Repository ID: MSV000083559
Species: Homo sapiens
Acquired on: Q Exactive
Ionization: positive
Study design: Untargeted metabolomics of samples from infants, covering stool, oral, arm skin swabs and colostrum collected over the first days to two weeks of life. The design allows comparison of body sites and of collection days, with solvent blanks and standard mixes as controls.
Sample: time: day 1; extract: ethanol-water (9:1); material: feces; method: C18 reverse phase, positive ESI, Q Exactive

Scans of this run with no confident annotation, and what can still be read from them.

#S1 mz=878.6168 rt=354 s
strong (>30%): 264.268 [C18H34N+]
medium (5-30%): 252.269 [C17H34N+] 265.272 518.493 [C34H64NO2+] 536.503 [C34H66NO3+] 282.279 [C18H36NO+]
weak (<5%): 506.493 [C33H64NO2+] 537.508 519.496 272.258 253.272 67.055 121.101 95.085 81.070 85.028 60.045
Call: A weak lead: Hex2Cer 34:1;O3, C46H87NO14, [M+H]+. This scan alone may not settle the call. Estimated probability 0.66.

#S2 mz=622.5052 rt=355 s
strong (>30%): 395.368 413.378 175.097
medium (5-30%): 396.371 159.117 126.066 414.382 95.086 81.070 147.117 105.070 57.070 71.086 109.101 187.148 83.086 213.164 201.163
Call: By mass alone: 159.117 C12H15+, 147.117 C11H15+, 109.101 C8H13+, 105.070 C8H9+, 95.086 C7H11+, 83.086 C6H11+, 81.070 C6H9+, 71.086 C5H11+, 57.070 C4H9+. No formula scored well. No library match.

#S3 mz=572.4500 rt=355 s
strong (>30%): 207.102 [C12H15O3+] 99.044 [C5H7O2+] 165.091 [C10H13O2+] 81.070 [C6H9+] 95.085 [C7H11+] 60.045 71.086 [C5H11+] 282.280 [C18H36NO+] 57.070 [C4H9+] 225.113 [C12H17O4+] 179.106 [C11H15O2+]
medium (5-30%): 123.081 [C8H11O+] 85.101 [C6H13+] 183.102 [C10H15O3+] 109.101 [C8H13+] 123.117 [C9H15+] 161.096 [C11H13O+] 189.091 [C12H13O2+]
Call: Ion formula probably C32H62NO7+. Estimated probability 0.78.

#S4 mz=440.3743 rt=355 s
strong (>30%): 87.044 [C4H7O2+] 95.086 [C7H11+]
medium (5-30%): 57.070 [C4H9+] 139.075 [C8H11O2+] 81.070 [C6H9+] 93.070 [C7H9+] 121.065 [C8H9O+] 71.086 [C5H11+] 89.060 69.070 [C5H9+] 109.101 [C8H13+] 277.988 97.102 [C7H13+] 118.111 139.112 [C9H15O+]
Call: Ion formula probably C26H50NO4+. Estimated probability 0.61.
Chance of each structure for C26H46O4 [M+NH4]+: 18-(2-methylprop-2-enoyloxy)octadecyl 2-methylprop-2-enoate, C=C(C)C(=O)OCCCCCCCCCCCCCCCCCCOC(=O)C(=C)C, p=16% | none of these, p=84%

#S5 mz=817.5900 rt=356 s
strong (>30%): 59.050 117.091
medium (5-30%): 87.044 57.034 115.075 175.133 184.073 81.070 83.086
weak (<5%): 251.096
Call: By mass alone: 87.044 C4H7O2+, 83.086 C6H11+, 81.070 C6H9+, 59.050 C3H7O+, 57.034 C3H5O+. No formula scored well. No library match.

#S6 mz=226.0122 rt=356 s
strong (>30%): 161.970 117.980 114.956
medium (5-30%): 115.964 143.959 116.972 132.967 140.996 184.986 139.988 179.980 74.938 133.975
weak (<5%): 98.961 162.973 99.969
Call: Reads as inorganic or metal-containing ion. Estimated probability 0.80.

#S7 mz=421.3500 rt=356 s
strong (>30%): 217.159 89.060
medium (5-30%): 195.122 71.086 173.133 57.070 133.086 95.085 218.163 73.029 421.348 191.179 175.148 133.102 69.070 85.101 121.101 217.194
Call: By mass alone: 173.133 C13H17+, 133.102 C10H13+, 121.101 C9H13+, 95.085 C7H11+, 89.060 C4H9O2+, 85.101 C6H13+, 73.029 C3H5O2+, 71.086 C5H11+, 69.070 C5H9+, 57.070 C4H9+. Ranked ion formulas (unconfirmed): C23H49O6+, score 0.17. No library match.

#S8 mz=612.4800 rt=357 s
strong (>30%): 293.174 [C17H25O4+] 183.102 [C10H15O3+] 149.096 [C10H13O+] 167.106 [C10H15O2+] 423.362 229.107 [C11H17O5+]
medium (5-30%): 195.102 [C11H15O3+] 81.070 [C6H9+] 275.164 [C17H23O3+] 165.092 [C10H13O2+] 109.101 [C8H13+] 424.367 135.117 [C10H15+] 109.065 [C7H9O+] 99.044 [C5H7O2+] 107.085 [C8H11+] 163.111 [C11H15O+] 121.101 [C9H13+]
Call: Ion formula probably C35H66NO7+. Estimated probability 0.58.

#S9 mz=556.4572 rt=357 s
strong (>30%): 209.117 [C12H17O3+] 81.070 [C6H9+] 167.107 [C10H15O2+] 191.107 [C12H15O2+]
medium (5-30%): 87.044 [C4H7O2+] 101.060 [C5H9O2+] 149.096 [C10H13O+] 60.045 163.111 [C11H15O+] 227.128 [C12H19O4+] 210.121 83.049 [C5H7O+] 129.054 [C6H9O3+] 521.423 [C32H57O5+] 97.065 [C6H9O+] 107.085 [C8H11+] 99.044 [C5H7O2+] 95.049 [C6H7O+]
Call: Likely formula C32H58O6 ([M+NH4]+, ion C32H62NO6+). Estimated probability 0.82.

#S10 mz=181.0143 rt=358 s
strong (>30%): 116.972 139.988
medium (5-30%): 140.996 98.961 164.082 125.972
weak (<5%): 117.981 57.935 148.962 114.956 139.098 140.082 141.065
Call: Reads as inorganic or metal-containing ion. Estimated probability 0.80.

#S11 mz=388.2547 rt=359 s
strong (>30%): 89.060 [C4H9O2+ (piece *CCOCCO)] 133.086 [C6H13O3+ (piece *CCOCCOCCO)]
medium (5-30%): 371.226 [C16H35O9+] 177.112 [C8H17O4+ (piece *CCOCCOCCOCCO)] 372.230
weak (<5%): 87.044 [C4H7O2+] 90.063 214.986 319.913 287.986 134.024 85.969 104.923 84.927
Call: [M+NH4]+ of C16H34O9, probably Octaethylene glycol, OCCOCCOCCOCCOCCOCCOCCOCCO. Likely class: Organooxygen compounds. Estimated probability 0.89.
Chance of each structure for C16H34O9 [M+NH4]+: Octaethylene glycol, OCCOCCOCCOCCOCCOCCOCCOCCO, p=89% | none of these, p=11%

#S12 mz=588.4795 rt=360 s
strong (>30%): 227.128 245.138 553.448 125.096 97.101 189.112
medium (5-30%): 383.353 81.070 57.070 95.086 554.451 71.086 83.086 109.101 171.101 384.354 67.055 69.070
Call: By mass alone: 109.101 C8H13+, 97.101 C7H13+, 95.086 C7H11+, 83.086 C6H11+, 81.070 C6H9+, 71.086 C5H11+, 69.070 C5H9+, 67.055 C5H7+, 57.070 C4H9+. Ranked ion formulas (unconfirmed): C33H66NO7+, score 0.34. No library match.

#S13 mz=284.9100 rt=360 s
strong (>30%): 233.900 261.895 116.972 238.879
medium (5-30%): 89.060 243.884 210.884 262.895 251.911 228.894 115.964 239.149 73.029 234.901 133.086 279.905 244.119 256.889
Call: Reads as inorganic or metal-containing ion. Estimated probability 0.80.

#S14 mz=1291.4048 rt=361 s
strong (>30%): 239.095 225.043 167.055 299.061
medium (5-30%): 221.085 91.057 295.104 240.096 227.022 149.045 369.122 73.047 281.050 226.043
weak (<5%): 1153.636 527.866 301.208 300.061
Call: Reads as siloxane background ion. Estimated probability 0.95.

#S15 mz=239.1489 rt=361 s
strong (>30%): 89.060 [C4H9O2+ (piece *CCOCCO)] 73.029 [C3H5O2+] 195.123 [C8H19O5+] 133.086 [C6H13O3+ (piece *CCOCCOCCO)]
medium (5-30%): 223.117 [C9H19O6+] 87.044 [C4H7O2+]
weak (<5%): 177.112 [C8H17O4+ (piece *CCOCCOCCOCCO)] 151.096 175.986 163.075 181.098 81.070 91.054 221.228 205.106 136.087
Call: [M+H]+ of C10H22O6, probably pentaethylene glycol, OCCOCCOCCOCCOCCO. Likely class: Organooxygen compounds. Estimated probability 0.88.
Chance of each structure for C10H22O6 [M+H]+: pentaethylene glycol, OCCOCCOCCOCCOCCO, p=88% | none of these, p=12%
